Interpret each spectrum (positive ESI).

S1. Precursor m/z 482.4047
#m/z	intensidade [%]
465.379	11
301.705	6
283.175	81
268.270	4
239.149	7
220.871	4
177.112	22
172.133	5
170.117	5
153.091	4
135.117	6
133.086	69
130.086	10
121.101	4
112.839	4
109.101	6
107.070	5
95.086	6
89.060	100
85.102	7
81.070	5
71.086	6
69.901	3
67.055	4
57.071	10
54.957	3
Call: Likely formula C25H52O7 ([M+NH4]+, ion C25H56NO7+). Likely class: Organooxygen compounds. Estimated probability 0.89. Retention 11.3 min.
Candidates for C25H52O7 [M+NH4]+, with the chance of each: 28% CCCCCCCCCCCCCOCCOCCOCCOCCOCCOCCO; 6% CCCCCCCCCCCC(C)OCCOCCOCCOCCOCCOCCO (in silico); 66% something else
Fragment ions: m/z 465.379 C25H53O7+ (loss of NH3); m/z 283.175 C12H27O7+; m/z 239.149 C10H23O6+; m/z 172.133 C9H18NO2+; m/z 170.117 C9H16NO2+; m/z 153.091 C9H13O2+; m/z 135.117 C10H15+; m/z 109.101 C8H13+; m/z 107.070 C4H11O3+; m/z 95.086 C7H11+; m/z 85.102 C6H13+; m/z 81.070 C6H9+; m/z 71.086 C5H11+; m/z 57.071 C4H9+

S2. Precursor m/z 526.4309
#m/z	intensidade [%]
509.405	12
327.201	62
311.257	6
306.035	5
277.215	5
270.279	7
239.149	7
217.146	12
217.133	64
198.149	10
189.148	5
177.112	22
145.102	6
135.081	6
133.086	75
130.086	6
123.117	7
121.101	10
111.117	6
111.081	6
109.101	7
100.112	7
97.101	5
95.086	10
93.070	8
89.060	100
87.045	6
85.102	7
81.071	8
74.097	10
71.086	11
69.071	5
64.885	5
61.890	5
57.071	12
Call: Tentative composition C27H60NO8+. This spectrum alone may not be enough to confirm it. Estimated probability 0.71. Retention 11.3 min.
Candidates for C27H56O8 [M+NH4]+, with the chance of each: 23% CCCCCCCCCCCCCOCCOCCOCCOCCOCCOCCOCCO; 6% CC(C)CCCCCCCCCCOCCOCCOCCOCCOCCOCCOCCO; 71% something else
Fragment ions: m/z 509.405 C27H57O8+ (loss of NH3); m/z 327.201 C14H31O8+; m/z 270.279 C17H36NO+; m/z 239.149 C10H23O6+; m/z 217.146 C14H19NO+•; m/z 198.149 C11H20NO2+; m/z 145.102 C11H13+; m/z 135.081 C9H11O+; m/z 123.117 C9H15+; m/z 121.101 C9H13+; m/z 111.117 C8H15+; m/z 111.081 C7H11O+; m/z 109.101 C8H13+; m/z 97.101 C7H13+; m/z 95.086 C7H11+; m/z 93.070 C7H9+; m/z 87.045 C4H7O2+; m/z 85.102 C6H13+; m/z 81.071 C6H9+; m/z 71.086 C5H11+; m/z 69.071 C5H9+; m/z 57.071 C4H9+

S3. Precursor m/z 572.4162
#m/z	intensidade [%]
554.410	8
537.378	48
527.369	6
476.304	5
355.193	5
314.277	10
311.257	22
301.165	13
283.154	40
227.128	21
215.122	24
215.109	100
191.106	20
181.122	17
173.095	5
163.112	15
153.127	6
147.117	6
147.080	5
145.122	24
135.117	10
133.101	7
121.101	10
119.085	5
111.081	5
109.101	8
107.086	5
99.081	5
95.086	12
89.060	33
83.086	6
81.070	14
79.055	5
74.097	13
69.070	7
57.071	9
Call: Composition C31H58NO8+; not identified further. A better scan would help confirm this. Estimated probability 0.94. Retention 11.3 min.
Fragment ions: m/z 301.165 C15H25O6+; m/z 283.154 C15H23O5+; m/z 227.128 C12H19O4+; m/z 191.106 C12H15O2+; m/z 181.122 C11H17O2+; m/z 173.095 C12H13O+; m/z 163.112 C11H15O+; m/z 153.127 C10H17O+; m/z 147.117 C11H15+; m/z 147.080 C10H11O+; m/z 145.122 C8H17O2+; m/z 135.117 C10H15+; m/z 133.101 C10H13+; m/z 121.101 C9H13+; m/z 119.085 C9H11+; m/z 111.081 C7H11O+; m/z 109.101 C8H13+; m/z 107.086 C8H11+; m/z 99.081 C6H11O+; m/z 95.086 C7H11+; m/z 83.086 C6H11+; m/z 81.070 C6H9+; m/z 79.055 C6H7+; m/z 69.070 C5H9+; m/z 57.071 C4H9+

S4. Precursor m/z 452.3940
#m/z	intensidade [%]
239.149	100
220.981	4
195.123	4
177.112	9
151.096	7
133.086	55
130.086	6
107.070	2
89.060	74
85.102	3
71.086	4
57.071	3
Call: Likely CCCCCCCCCCCCCCOCCOCCOCCOCCOCCO or a close isomer (C24H50O6, [M+NH4]+). Estimated probability 0.75. Retention 11.4 min.
Candidates for C24H50O6 [M+NH4]+, with the chance of each: 75% CCCCCCCCCCCCCCOCCOCCOCCOCCOCCO; 25% something else
Fragment ions: m/z 239.149 C10H23O6+; m/z 195.123 C8H19O5+; m/z 151.096 C6H15O4+

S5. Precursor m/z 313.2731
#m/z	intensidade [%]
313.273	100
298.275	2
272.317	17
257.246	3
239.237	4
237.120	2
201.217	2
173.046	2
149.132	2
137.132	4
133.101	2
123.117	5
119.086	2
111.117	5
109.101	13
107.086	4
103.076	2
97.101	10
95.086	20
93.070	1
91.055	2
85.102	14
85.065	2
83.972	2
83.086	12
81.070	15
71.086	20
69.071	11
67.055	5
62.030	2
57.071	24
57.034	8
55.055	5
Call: A weak lead: MG 16:0, C19H38O4, [M+H-H2O]+. Estimated probability 0.57. Retention 11.4 min.
Fragment ions: m/z 313.273 C19H37O3+ (precursor); m/z 239.237 C16H31O+ (loss of C3H6O2); m/z 149.132 C11H17+; m/z 137.132 C10H17+; m/z 133.101 C10H13+; m/z 123.117 C9H15+; m/z 119.086 C9H11+; m/z 111.117 C8H15+; m/z 109.101 C8H13+; m/z 107.086 C8H11+; m/z 103.076 C5H11O2+; m/z 97.101 C7H13+; m/z 95.086 C7H11+; m/z 93.070 C7H9+; m/z 91.055 C7H7+; m/z 85.102 C6H13+; m/z 85.065 C5H9O+; m/z 83.086 C6H11+; m/z 81.070 C6H9+; m/z 71.086 C5H11+; m/z 69.071 C5H9+; m/z 67.055 C5H7+; m/z 57.071 C4H9+; m/z 57.034 C3H5O+; m/z 55.055 C4H7+

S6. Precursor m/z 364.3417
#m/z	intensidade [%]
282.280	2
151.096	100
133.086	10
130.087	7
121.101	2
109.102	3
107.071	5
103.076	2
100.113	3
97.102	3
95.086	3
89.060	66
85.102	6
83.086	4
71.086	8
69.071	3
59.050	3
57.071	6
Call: [M+NH4]+ of C20H42O4; a weak lead is 2-[2-(2-tetradecoxyethoxy)ethoxy]ethanol, CCCCCCCCCCCCCCOCCOCCOCCO or something close to it. Likely class: Organooxygen compounds. Estimated probability 0.58. Retention 11.4 min.
Candidates for C20H42O4 [M+NH4]+, with the chance of each: 58% 2-[2-(2-tetradecoxyethoxy)ethoxy]ethanol, CCCCCCCCCCCCCCOCCOCCOCCO; 42% something else
Fragment ions: m/z 151.096 C6H15O4+; m/z 107.071 C4H11O3+; m/z 85.102 C6H13+; m/z 83.086 C6H11+; m/z 71.086 C5H11+; m/z 57.071 C4H9+

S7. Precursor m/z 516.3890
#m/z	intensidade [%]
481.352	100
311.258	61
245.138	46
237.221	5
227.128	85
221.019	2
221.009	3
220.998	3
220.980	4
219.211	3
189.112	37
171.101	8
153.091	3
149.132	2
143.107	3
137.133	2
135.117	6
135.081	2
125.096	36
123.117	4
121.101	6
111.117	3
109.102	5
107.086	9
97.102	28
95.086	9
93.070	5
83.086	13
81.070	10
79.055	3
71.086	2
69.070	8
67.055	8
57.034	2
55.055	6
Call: Tentative composition C28H54NO7+. Retention 11.4 min.
Fragment ions: m/z 481.352 C28H49O6+ (loss of H2O + NH3); m/z 311.258 C19H35O3+; m/z 245.138 C12H21O5+; m/z 237.221 C16H29O+; m/z 227.128 C12H19O4+; m/z 189.112 C9H17O4+; m/z 171.101 C9H15O3+; m/z 135.117 C10H15+; m/z 125.096 C8H13O+; m/z 121.101 C9H13+; m/z 109.102 C8H13+; m/z 107.086 C8H11+; m/z 97.102 C7H13+; m/z 95.086 C7H11+; m/z 93.070 C7H9+; m/z 83.086 C6H11+; m/z 81.070 C6H9+; m/z 69.070 C5H9+; m/z 67.055 C5H7+; m/z 55.055 C4H7+

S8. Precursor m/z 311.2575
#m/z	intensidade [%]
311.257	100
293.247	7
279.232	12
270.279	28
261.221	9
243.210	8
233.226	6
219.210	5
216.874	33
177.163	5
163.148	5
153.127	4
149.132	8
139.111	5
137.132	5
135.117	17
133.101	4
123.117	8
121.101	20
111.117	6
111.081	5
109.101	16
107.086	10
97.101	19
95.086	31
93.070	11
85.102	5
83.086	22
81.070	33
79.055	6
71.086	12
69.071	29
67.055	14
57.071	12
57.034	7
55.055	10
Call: Composition C19H35O3+; not identified further. Likely class: Glycerolipids. Estimated probability 1.00. Retention 11.4 min.
Fragment ions: m/z 311.257 C19H35O3+ (precursor); m/z 293.247 C19H33O2+ (loss of H2O); m/z 279.232 C18H31O2+ (loss of CH4O); m/z 261.221 C18H29O+ (loss of CH6O2); m/z 233.226 C17H29+ (loss of C2H6O3); m/z 219.210 C16H27+ (loss of C3H8O3); m/z 177.163 C13H21+; m/z 163.148 C12H19+; m/z 153.127 C10H17O+; m/z 149.132 C11H17+; m/z 139.111 C9H15O+; m/z 137.132 C10H17+; m/z 135.117 C10H15+; m/z 133.101 C10H13+; m/z 123.117 C9H15+; m/z 121.101 C9H13+; m/z 111.117 C8H15+; m/z 111.081 C7H11O+; m/z 109.101 C8H13+; m/z 107.086 C8H11+; m/z 97.101 C7H13+; m/z 95.086 C7H11+; m/z 93.070 C7H9+; m/z 85.102 C6H13+; m/z 83.086 C6H11+; m/z 81.070 C6H9+; m/z 79.055 C6H7+; m/z 71.086 C5H11+; m/z 69.071 C5H9+; m/z 67.055 C5H7+; m/z 57.071 C4H9+; m/z 57.034 C3H5O+; m/z 55.055 C4H7+

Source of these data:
Source given for the study: Synechococcus and Environmental
Acquired on: Q-Exactive HF
Preparation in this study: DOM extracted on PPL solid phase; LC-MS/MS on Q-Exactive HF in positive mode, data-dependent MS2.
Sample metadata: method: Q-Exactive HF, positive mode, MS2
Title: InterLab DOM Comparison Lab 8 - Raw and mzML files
Keywords: InterLab DOM Samples
